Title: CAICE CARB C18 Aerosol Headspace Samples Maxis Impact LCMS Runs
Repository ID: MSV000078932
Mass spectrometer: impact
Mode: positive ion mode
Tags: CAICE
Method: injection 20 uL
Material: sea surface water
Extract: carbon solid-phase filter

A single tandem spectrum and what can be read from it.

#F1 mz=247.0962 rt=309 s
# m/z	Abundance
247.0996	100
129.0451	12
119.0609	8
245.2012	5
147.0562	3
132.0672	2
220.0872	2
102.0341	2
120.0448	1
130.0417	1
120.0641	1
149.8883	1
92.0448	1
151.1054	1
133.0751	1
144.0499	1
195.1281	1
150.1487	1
Neutral losses: HCN to 220.0872. Ion C15H11N4+, likely [M+H]+ of C15H10N4; structure open. Class: Diazanaphthalenes. Estimated probability 0.89.
